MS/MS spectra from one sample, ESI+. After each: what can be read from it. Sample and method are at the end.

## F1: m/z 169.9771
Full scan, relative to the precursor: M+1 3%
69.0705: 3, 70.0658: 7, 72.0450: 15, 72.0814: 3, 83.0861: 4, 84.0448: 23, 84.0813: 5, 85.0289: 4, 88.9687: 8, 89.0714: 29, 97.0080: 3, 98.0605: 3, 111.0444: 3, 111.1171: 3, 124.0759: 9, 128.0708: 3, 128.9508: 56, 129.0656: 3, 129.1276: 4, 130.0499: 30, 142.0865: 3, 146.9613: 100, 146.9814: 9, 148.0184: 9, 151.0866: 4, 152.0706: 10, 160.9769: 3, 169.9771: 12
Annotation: Probably not a sample metabolite as such: iron adduct ion, FeC4H6N2O2+. (p = 0.97). tR 328 s. Collision energy 30.

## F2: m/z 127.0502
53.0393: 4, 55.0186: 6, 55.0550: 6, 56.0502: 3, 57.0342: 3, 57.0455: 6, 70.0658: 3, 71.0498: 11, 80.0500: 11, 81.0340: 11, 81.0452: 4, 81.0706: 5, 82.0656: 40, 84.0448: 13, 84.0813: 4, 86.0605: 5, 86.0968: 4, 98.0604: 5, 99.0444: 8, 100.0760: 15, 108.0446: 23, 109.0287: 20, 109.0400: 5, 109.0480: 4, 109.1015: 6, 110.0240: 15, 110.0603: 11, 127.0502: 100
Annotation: Likely formula C5H6N2O2 ([M+H]+, ion C5H7N2O2+). The spectrum may be mixed. tR 328 s. Collision energy 30.

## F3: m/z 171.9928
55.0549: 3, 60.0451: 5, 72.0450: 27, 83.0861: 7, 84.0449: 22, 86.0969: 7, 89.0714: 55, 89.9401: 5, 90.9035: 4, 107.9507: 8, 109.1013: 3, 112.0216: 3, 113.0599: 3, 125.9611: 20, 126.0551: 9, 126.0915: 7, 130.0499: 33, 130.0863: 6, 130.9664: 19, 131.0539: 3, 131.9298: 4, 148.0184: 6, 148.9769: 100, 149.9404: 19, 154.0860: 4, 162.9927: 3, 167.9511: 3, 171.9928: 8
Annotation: Not annotated. The spectrum may be mixed. tR 329 s. Collision energy 30.

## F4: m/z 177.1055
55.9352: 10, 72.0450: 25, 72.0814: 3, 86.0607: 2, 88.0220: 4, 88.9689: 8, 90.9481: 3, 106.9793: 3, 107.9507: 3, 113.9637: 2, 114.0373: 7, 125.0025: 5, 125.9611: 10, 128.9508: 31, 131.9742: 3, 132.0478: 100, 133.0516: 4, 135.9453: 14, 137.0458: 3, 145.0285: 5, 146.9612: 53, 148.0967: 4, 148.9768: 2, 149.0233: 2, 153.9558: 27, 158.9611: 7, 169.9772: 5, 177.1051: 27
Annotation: Precursor loses C2H7N to 132.0478. By mass alone: 72.0450 C3H6NO+. The spectrum may be mixed. tR 329 s. Collision energy 30.

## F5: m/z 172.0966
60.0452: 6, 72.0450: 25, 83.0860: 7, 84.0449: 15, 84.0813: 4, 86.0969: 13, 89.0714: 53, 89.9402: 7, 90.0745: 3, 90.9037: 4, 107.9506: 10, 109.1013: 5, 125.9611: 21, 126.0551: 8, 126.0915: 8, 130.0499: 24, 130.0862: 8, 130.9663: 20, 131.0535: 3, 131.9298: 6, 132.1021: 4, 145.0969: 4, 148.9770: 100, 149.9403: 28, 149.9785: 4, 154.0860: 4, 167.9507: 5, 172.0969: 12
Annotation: Best ion formula, uncertain: C8H14NO3+. Another ion of the same compound would help confirm this. Much of the strong signal is not assigned to this ion. The spectrum may be mixed. tR 329 s. Collision energy 30.

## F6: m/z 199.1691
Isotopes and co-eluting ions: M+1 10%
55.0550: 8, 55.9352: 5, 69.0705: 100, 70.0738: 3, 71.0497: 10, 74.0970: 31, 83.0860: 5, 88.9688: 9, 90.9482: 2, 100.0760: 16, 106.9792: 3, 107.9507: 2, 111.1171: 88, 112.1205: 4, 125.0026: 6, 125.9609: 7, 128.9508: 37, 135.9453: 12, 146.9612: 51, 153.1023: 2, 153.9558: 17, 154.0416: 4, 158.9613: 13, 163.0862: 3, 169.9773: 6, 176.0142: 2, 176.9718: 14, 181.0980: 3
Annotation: Composition C12H23O2+; not identified further. tR 329 s. Collision energy 30.

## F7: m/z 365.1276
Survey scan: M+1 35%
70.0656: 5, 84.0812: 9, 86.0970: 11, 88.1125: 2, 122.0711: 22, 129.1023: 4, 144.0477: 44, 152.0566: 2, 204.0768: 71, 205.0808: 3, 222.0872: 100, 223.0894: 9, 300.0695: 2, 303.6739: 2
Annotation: Formula candidates: C16H21N4O4S+ (90% of fragment height). Top candidate: [M+H]+ of C16H20N4O4S. Under C16H21N4O4S+: assigned ions: 222.0872 C10H12N3O3+, 204.0768 C10H10N3O2+, 144.0477 C6H10NOS+, 122.0711 C6H8N3+, 86.0970 C5H12N+, 84.0812 C5H10N+, 70.0656 C4H8N+. tR 330 s. Collision energy 30.

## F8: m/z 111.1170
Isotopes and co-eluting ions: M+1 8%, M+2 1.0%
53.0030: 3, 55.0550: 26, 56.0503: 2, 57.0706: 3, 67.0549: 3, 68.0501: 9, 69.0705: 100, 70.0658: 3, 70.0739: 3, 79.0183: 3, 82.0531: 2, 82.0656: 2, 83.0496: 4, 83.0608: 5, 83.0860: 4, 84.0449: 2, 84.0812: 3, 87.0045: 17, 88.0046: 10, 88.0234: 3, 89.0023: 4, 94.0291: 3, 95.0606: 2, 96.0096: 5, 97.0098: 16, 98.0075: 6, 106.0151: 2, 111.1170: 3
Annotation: Best ion formula, uncertain: C8H15+. (p = 0.83). tR 330 s. Collision energy 30.
Peak assignments: 111.1170 = C8H15+ (precursor); 69.0705 = C5H9+ loss of C3H6; 55.0550 = C4H7+ loss of C4H8

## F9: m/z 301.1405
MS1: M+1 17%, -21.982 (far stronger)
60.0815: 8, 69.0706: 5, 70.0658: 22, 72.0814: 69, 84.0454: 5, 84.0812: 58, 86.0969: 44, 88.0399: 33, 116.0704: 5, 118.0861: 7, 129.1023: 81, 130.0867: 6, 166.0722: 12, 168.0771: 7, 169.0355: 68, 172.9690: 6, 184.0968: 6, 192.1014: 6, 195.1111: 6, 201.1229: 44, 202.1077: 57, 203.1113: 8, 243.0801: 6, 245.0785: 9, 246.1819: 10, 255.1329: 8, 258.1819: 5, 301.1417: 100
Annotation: Precursor loses C4H8 to 245.0785. By mass alone: 168.0771 C7H10N3O2+, 130.0867 C6H12NO2+, 129.1023 C6H13N2O+, 118.0861 C5H12NO2+, 116.0704 C5H10NO2+, 88.0399 C3H6NO2+, 86.0969 C5H12N+, 84.0812 C5H10N+, 72.0814 C4H10N+, 70.0658 C4H8N+, 69.0706 C5H9+, 60.0815 C3H10N+. tR 330 s. Collision energy 30.

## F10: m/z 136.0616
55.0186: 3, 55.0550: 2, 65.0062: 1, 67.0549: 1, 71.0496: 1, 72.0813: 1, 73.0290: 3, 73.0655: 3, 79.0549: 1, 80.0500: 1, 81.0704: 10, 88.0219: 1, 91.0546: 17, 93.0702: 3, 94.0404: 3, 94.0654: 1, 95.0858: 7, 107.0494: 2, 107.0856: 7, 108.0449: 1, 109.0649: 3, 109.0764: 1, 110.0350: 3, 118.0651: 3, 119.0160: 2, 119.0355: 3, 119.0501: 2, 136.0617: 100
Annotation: Best ion formula, uncertain: C5H6N5+. The spectrum may be mixed. tR 330 s. Collision energy 30.

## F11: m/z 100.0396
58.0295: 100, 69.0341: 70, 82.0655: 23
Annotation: Best ion formula, uncertain: C4H6NO2+. (p = 0.63) The spectrum may be mixed. tR 330 s. Collision energy 30.
Peak assignments: 58.0295 = C2H4NO+ loss of C2H2O

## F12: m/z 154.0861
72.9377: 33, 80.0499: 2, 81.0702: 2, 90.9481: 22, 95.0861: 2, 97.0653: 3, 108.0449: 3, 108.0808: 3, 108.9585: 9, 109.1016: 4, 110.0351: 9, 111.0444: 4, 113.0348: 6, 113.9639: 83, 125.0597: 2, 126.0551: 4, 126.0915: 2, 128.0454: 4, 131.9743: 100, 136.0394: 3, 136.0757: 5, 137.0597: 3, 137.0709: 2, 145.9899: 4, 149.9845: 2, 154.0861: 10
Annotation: Best ion formula, uncertain: C8H12NO2+. Much of the strong signal is not assigned to this ion. The spectrum may be mixed. tR 330 s. Collision energy 30.

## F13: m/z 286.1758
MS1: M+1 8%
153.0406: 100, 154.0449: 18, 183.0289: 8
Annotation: Best ion formula, uncertain: C13H24N3O4+. Another ion of the same compound would help confirm this. tR 330 s. Collision energy 30.

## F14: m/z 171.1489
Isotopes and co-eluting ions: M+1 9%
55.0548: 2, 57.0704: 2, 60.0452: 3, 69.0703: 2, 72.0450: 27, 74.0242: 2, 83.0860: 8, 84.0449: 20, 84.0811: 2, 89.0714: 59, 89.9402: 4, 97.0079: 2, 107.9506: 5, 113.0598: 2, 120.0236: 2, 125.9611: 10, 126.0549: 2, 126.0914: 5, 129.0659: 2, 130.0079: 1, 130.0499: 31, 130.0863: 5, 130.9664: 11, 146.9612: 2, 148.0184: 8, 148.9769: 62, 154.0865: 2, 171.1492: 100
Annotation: Best ion formula, uncertain: C9H19N2O+. tR 331 s. Collision energy 30.

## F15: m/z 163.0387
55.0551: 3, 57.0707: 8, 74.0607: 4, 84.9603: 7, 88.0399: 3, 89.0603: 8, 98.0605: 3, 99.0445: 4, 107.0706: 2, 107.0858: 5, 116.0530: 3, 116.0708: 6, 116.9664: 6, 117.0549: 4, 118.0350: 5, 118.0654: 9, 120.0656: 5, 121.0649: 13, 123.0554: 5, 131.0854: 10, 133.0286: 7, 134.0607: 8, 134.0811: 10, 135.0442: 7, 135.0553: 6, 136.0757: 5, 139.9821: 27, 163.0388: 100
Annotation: Composition C9H7O3+; not identified further. Another ion of the same compound would help confirm this. The spectrum may be mixed. tR 331 s. Collision energy 30.

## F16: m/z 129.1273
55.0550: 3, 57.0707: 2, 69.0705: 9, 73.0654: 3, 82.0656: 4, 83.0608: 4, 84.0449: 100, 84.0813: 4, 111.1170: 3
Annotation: Best ion formula, uncertain: C8H17O+. Another ion of the same compound would help confirm this. Much of the strong signal is not assigned to this ion. The spectrum may be mixed. tR 331 s. Collision energy 30.

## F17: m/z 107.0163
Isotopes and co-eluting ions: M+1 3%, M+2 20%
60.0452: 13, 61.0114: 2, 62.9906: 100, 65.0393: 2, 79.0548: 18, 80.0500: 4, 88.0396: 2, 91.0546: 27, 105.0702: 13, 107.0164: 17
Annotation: No confident match or formula. tR 331 s. Collision energy 30.

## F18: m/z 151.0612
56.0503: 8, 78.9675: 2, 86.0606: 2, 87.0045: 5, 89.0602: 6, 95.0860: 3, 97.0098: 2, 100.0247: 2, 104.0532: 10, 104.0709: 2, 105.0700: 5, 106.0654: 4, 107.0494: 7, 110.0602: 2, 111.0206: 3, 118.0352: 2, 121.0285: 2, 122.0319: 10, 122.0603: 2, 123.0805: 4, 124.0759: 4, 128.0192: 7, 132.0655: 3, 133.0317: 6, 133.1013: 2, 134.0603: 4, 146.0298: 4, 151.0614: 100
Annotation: Best ion formula, uncertain: C6H7N4O+. The call may need more than this one scan. The spectrum may be mixed. tR 331 s. Collision energy 30.

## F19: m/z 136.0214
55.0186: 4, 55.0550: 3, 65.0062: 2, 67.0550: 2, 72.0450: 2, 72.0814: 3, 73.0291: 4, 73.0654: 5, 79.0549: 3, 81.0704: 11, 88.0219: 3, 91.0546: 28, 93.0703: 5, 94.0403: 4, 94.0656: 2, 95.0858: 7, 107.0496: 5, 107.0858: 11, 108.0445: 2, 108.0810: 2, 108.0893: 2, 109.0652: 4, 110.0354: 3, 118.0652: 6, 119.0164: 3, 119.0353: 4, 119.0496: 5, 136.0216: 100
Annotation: Best ion formula, uncertain: C7H6NS+. The call may need more than this one scan. The spectrum may be mixed. tR 331 s. Collision energy 30.

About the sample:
Source: Mus musculus
Acquired on: Thermo Q Exactive Orbitrap
Treatment: sham surgery
Method: positive mode
Material: kidney
Strain: C57BL/6
Time: day 21 after surgery
Title: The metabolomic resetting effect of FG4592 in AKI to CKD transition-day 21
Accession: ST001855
